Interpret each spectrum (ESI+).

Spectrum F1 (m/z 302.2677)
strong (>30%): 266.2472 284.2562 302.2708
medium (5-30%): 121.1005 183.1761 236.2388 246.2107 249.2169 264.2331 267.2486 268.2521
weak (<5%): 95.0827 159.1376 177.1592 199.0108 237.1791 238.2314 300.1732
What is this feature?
Best ion formula, uncertain: C17H36NO3+. This scan alone may not settle the call. RT = 283 s.
Fragment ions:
302.2708 = precursor
284.2562 = C17H34NO2+
266.2472 = C17H32NO+
236.2388 = C16H30N+
159.1376 = C9H19O2+
121.1005 = C9H13+

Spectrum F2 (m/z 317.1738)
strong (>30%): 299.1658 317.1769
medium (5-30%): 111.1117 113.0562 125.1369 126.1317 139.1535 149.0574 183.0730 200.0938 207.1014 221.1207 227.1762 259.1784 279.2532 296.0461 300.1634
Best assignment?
Ion C19H25O4+, likely [M+H]+ of C19H24O4; structure open. This scan alone may not settle the call. RT = 284 s.
Fragment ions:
317.1769 = precursor
299.1658 = C19H23O3+
207.1014 = C12H15O3+

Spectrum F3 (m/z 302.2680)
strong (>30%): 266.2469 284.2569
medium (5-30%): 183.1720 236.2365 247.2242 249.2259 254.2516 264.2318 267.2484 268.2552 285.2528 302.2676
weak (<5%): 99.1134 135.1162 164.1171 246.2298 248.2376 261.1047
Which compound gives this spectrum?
Best ion formula, uncertain: C17H36NO3+. This scan alone may not settle the call. RT = 281 s.
Fragment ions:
302.2676 = precursor
284.2569 = C17H34NO2+
266.2469 = C17H32NO+
236.2365 = C16H30N+

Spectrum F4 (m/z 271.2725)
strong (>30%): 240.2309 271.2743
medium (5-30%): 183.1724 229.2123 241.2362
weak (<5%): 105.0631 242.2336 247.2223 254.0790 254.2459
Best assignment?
Best ion formula, uncertain: C16H35N2O+. This scan alone may not settle the call. RT = 287 s.
Fragment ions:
271.2743 = precursor
240.2309 = C15H30NO+

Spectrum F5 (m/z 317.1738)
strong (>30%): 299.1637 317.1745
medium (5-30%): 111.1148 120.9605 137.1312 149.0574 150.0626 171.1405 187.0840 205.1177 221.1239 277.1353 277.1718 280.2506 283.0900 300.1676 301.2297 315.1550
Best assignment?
Ion C19H25O4+, likely [M+H]+ of C19H24O4; structure open. This scan alone may not settle the call. RT = 285 s.
Fragment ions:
317.1745 = precursor
299.1637 = C19H23O3+
137.1312 = C10H17+

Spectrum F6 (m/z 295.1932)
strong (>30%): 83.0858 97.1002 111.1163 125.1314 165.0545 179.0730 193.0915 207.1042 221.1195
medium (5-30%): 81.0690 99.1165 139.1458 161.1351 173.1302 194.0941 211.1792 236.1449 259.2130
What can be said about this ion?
Ion C14H31O4S+, likely [M+H]+ of C14H30O4S; structure open. RT = 288 s.
Fragment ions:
221.1195 = C10H21O3S+
207.1042 = C9H19O3S+
179.0730 = C7H15O3S+
161.1351 = C9H21S+
125.1314 = C9H17+
111.1163 = C8H15+
99.1165 = C7H15+
97.1002 = C7H13+
83.0858 = C6H11+
81.0690 = C6H9+
Structure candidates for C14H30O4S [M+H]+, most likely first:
sodium-tetradecyl-sulfate, CCCCC(CC)CCC(CC(C)C)OS(=O)(=O)O (0.25)
8-hydroxytetradecane-3-sulfonic acid, CCCCCCC(O)CCCCC(CC)S(=O)(=O)O (0.05)
8-hydroxytetradecane-4-sulfonic acid, CCCCCCC(O)CCCC(CCC)S(=O)(=O)O (0.04)
8-hydroxytetradecane-5-sulfonic acid, CCCCCCC(O)CCC(CCCC)S(=O)(=O)O (0.04)
11-hydroxytetradecane-7-sulfonic acid, CCCCCCC(CCCC(O)CCC)S(=O)(=O)O (0.03)
other (0.59)

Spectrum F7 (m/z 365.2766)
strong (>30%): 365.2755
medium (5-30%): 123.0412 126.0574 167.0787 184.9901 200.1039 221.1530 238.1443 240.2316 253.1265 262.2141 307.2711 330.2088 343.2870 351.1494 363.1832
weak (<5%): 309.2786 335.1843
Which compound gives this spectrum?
[M+Na]+ of C19H38N2O3; probably Lauramidopropyl betaine, CCCCCCCCCCCC(=O)NCCC[N+](C)(C)CC(=O)[O-] or a near isomer. RT = 281 s

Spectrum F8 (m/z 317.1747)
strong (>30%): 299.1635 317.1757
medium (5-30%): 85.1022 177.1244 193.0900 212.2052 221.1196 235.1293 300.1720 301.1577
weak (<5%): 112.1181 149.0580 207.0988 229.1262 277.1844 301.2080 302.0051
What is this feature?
Best ion formula, uncertain: C14H30NaO4S+. This ion alone may not settle the call. RT = 286 s.
Fragment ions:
317.1757 = precursor
299.1635 = C14H28NaO3S+
221.1196 = C10H21O3S+
193.0900 = C8H17O3S+
85.1022 = C6H13+

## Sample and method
Source: Homo sapiens
Acquired on: maXis
Preparation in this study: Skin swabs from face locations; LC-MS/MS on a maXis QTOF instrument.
Sample metadata: material: facial skin swab; treatment: Colgate facial cleanser; time: day 14, 84 hours after use
Study: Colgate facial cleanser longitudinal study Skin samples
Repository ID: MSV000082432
